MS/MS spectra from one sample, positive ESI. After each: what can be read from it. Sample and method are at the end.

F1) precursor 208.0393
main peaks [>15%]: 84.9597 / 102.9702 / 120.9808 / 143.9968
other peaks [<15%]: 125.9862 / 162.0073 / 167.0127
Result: Probably not a sample metabolite as such: calcium adduct ion, CaC7H10N3O2+. (p = 0.80). Elutes at 6.6 min.

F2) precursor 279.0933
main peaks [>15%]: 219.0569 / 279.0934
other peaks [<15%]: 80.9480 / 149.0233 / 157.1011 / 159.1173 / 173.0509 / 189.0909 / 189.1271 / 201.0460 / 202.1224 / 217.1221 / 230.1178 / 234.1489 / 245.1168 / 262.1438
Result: Best ion formula, uncertain: C18H16OP+. This scan alone may not settle the call. Elutes at 6.5 min.

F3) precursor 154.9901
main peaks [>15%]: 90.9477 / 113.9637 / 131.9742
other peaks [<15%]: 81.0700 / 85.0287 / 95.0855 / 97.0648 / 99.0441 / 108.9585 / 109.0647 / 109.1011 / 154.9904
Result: Probably not a sample metabolite as such: iron adduct ion, FeC4H7N2O+. (p = 0.92). Elutes at 6.5 min.

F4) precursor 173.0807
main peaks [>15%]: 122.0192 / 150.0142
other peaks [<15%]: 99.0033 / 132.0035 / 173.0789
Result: Composition C8H13O4+; not identified further. This ion alone may not settle the call. Some main peaks are unassigned, so the spectrum may be mixed. Elutes at 6.7 min.

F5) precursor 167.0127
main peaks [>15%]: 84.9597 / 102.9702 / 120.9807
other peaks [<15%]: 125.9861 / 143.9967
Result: Reads as inorganic or metal-containing ion. (p = 0.80). Elutes at 6.2 min.

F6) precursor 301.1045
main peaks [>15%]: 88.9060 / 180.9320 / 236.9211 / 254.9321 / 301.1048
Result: Composition C12H22KO6+; not identified further. This ion alone may not settle the call. Elutes at 6.7 min.

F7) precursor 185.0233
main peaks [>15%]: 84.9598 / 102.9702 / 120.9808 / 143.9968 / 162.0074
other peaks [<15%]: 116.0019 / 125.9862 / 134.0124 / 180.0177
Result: Probably not a sample metabolite as such: calcium adduct ion, CaC5H9N2O3+. (p = 0.93). Elutes at 6.6 min.

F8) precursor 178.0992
main peaks [>15%]: 83.0856 [C6H11+ (loss of C2H6ClNO)] / 97.1012 [C7H13+ (loss of CH4ClNO)] / 119.0492 / 125.0961 / 178.0993 [precursor]
other peaks [<15%]: 79.0544 [C6H7+ (loss of C2H10ClNO)] / 81.0702 [C6H9+ (loss of C2H8ClNO)] / 83.0492 / 86.0602 [C4H8NO+ (loss of C4H9Cl)] / 88.0217 / 91.0541 / 100.0755 [C5H10NO+ (loss of C3H7Cl)] / 100.1119 [C6H14N+ (loss of C2H3ClO)] / 107.0854 / 124.1120 / 142.1223 [C8H16NO+ (loss of HCl)]
Result: [M+H]+ of C8H16ClNO; best candidate, uncertain: 8-chlorooctanamide, NC(=O)CCCCCCCCl. Class: Fatty Acyls. (p = 0.64). Elutes at 6.6 min.
Structure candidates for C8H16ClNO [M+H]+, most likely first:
  8-chlorooctanamide, NC(=O)CCCCCCCCl (0.64)
  something else (0.36)

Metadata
Source given for the study: environmental samples
Mass spectrometer: Q Exactive
This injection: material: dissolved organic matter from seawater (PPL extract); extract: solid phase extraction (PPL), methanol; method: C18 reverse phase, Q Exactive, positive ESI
Title: Lab ETNP 2017 and 2018
Repository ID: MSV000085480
